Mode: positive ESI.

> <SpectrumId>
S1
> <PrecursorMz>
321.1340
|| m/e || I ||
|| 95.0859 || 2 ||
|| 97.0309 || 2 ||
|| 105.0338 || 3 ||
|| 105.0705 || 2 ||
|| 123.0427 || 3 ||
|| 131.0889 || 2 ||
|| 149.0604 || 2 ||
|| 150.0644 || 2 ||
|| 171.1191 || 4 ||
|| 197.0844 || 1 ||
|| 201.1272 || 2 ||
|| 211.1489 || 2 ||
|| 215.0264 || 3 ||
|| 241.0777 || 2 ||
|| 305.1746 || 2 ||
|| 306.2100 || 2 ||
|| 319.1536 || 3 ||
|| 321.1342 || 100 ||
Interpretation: Tentative composition C17H21O6+. RT = 247 s.
Annotated peaks: 321.1342 C17H21O6+ precursor | 201.1272 C14H17O+ (C3H4O5 lost) | 171.1191 C13H15+ (C4H6O6 lost) | 149.0604 C9H9O2+ (C8H12O4 lost) | 123.0427 C7H7O2+ (C10H14O4 lost) | 105.0705 C8H9+ | 105.0338 C7H5O+ | 95.0859 C7H11+

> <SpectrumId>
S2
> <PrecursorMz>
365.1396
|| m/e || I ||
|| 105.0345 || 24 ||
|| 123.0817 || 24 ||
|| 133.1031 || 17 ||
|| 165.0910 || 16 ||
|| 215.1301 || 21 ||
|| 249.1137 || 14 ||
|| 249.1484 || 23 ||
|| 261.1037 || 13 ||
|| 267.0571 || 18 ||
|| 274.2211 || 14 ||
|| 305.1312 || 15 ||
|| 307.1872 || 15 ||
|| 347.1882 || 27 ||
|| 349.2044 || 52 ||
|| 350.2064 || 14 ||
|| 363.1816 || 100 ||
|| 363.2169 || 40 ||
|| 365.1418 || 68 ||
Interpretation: Tentative composition C20H22NaO5+. This ion alone may not settle the call. RT = 246 s

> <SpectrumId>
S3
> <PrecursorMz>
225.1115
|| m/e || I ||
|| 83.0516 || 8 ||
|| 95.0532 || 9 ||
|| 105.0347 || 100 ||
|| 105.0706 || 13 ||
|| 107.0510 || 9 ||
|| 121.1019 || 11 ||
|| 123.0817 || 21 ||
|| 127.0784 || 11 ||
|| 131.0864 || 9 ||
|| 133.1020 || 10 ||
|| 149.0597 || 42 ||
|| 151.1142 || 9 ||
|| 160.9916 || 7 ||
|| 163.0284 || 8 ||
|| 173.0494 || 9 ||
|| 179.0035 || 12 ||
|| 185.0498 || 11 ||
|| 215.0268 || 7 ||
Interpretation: Tentative composition C12H17O4+. RT = 243 s.
Chance of each structure for C12H16O4 [M+H]+: 2-(2-methoxyethoxy)ethyl benzoate, COCCOCCOC(=O)c1ccccc1 (0.39) | 2-(ethoxymethoxy)ethyl benzoate, CCOCOCCOC(=O)c1ccccc1 (0.03) | not listed (0.58)
Annotated peaks: 151.1142 C10H15O+ (C2H2O3 lost) | 149.0597 C9H9O2+ (C3H8O2 lost) | 133.1020 C10H13+ (C2H4O4 lost) | 131.0864 C10H11+ (C2H6O4 lost) | 123.0817 C8H11O+ (C4H6O3 lost) | 121.1019 C9H13+ (C3H4O4 lost) | 107.0510 C7H7O+ (C5H10O3 lost) | 105.0706 C8H9+ (C4H8O4 lost) | 105.0347 C7H5O+ (C5H12O3 lost)

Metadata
Mass spectrometer: maXis
Material: swab
Dose: medium
Study: International Space Station Swab Testing - Maxis
MassIVE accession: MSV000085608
